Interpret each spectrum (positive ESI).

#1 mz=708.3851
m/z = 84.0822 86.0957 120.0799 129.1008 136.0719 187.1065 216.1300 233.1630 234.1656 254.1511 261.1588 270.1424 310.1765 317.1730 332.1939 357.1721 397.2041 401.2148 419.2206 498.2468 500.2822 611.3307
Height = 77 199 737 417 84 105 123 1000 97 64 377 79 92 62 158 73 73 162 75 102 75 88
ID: Fragments with one fitting formula: 120.0799 C8H10N+, 86.0957 C5H12N+. It comes off at 3.8 min.

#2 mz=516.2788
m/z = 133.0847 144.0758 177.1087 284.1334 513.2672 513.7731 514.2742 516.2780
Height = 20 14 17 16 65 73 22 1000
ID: Fragments with one fitting formula: 133.0847 C6H13O3+. It comes off at 3.8 min.

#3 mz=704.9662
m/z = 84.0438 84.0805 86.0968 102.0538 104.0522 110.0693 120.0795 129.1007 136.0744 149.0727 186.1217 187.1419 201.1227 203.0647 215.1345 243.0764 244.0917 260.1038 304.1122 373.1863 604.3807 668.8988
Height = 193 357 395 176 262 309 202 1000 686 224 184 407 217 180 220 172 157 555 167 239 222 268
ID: Fragments with one fitting formula: 136.0744 C8H10NO+, 120.0795 C8H10N+, 102.0538 C4H8NO2+, 84.0805 C5H10N+, 84.0438 C4H6NO+. It comes off at 3.9 min.

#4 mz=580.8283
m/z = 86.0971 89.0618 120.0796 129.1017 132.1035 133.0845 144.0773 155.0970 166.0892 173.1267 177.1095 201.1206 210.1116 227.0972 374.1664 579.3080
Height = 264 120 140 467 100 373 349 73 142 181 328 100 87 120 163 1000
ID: Fragments with one fitting formula: 129.1017 C6H13N2O+, 120.0796 C8H10N+. It comes off at 3.9 min.

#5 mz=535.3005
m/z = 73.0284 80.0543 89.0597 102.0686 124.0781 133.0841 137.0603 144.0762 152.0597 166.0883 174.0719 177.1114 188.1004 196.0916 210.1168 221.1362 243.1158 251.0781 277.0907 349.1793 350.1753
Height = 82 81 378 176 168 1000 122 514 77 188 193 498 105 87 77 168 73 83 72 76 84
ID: Fragments with one fitting formula: 73.0284 C3H5O2+. It comes off at 4.2 min.

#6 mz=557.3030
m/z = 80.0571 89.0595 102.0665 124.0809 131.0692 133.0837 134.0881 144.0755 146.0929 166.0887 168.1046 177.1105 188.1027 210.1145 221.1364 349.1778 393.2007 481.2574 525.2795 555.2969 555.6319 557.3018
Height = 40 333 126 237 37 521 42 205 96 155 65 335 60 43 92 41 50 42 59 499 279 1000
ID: Precursor loses CH4O to 525.2795. Fragments with one fitting formula: 131.0692 C6H11O3+, 89.0595 C4H9O2+. It comes off at 4.3 min.

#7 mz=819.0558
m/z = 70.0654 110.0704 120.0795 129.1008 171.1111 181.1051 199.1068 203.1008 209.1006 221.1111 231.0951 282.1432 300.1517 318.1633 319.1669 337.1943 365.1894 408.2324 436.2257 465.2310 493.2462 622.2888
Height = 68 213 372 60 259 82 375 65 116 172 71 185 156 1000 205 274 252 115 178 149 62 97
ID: Fragments with one fitting formula: 120.0795 C8H10N+, 110.0704 C5H8N3+. It comes off at 4.3 min.

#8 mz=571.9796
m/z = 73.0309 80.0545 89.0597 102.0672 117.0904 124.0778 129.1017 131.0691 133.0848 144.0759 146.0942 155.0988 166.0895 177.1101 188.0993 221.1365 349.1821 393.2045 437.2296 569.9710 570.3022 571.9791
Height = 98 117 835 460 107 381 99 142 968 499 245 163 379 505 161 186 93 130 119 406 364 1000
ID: Fragments with one fitting formula: 133.0848 C6H13O3+, 131.0691 C6H11O3+, 129.1017 C6H13N2O+, 117.0904 C6H13O2+. It comes off at 4.3 min.

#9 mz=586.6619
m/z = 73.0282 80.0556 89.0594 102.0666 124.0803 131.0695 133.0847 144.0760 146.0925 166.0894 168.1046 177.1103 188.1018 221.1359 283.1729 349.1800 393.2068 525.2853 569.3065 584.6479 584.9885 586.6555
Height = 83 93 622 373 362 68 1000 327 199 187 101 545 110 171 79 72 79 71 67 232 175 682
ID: Fragments with one fitting formula: 133.0847 C6H13O3+, 131.0695 C6H11O3+, 89.0594 C4H9O2+, 73.0282 C3H5O2+. It comes off at 4.3 min.

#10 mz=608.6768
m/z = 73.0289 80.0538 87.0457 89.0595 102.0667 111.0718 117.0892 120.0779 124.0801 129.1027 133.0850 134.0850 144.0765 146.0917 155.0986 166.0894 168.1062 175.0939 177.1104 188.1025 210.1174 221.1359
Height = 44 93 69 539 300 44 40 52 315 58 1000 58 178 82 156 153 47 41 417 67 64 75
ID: Fragments with one fitting formula: 133.0850 C6H13O3+, 89.0595 C4H9O2+. It comes off at 4.3 min.

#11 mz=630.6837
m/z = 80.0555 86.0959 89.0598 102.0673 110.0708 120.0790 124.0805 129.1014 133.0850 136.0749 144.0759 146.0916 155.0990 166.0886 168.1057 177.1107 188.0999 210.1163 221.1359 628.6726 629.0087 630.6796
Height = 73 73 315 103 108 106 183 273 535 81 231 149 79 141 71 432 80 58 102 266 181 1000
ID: Fragments with one fitting formula: 136.0749 C8H10NO+, 133.0850 C6H13O3+, 129.1014 C6H13N2O+, 110.0708 C5H8N3+, 86.0959 C5H12N+. It comes off at 4.4 min.

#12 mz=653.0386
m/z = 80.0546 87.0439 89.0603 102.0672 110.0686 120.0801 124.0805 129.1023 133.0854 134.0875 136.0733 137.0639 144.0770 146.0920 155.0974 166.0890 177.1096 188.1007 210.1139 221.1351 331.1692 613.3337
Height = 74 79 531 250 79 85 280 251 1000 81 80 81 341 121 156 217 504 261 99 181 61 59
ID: Fragments with one fitting formula: 133.0854 C6H13O3+, 120.0801 C8H10N+, 87.0439 C4H7O2+. It comes off at 4.4 min.

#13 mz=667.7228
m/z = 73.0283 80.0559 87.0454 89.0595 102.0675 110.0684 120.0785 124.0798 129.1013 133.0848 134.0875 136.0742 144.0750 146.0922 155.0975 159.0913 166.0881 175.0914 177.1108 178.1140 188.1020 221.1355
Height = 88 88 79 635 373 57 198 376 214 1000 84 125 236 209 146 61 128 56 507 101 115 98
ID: Fragments with one fitting formula: 133.0848 C6H13O3+, 129.1013 C6H13N2O+, 89.0595 C4H9O2+, 73.0283 C3H5O2+. It comes off at 4.4 min.

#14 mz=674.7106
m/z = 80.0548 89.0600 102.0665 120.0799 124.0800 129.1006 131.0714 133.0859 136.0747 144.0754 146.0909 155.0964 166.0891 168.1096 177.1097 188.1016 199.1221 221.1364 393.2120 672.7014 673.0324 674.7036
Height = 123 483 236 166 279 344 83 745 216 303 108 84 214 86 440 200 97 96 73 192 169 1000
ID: Fragments with one fitting formula: 136.0747 C8H10NO+, 120.0799 C8H10N+. It comes off at 4.4 min.

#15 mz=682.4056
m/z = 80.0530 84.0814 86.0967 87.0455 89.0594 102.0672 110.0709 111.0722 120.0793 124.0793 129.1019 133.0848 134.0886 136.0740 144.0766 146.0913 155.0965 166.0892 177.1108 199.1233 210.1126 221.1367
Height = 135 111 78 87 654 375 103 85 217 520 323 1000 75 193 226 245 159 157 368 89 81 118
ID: Fragments with one fitting formula: 133.0848 C6H13O3+, 129.1019 C6H13N2O+, 110.0709 C5H8N3+, 89.0594 C4H9O2+. It comes off at 4.4 min.

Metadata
Sample origin: Homo sapiens
Acquired on: impact
Material: intestinal biopsy
Clinical group: inflammatory bowel disease
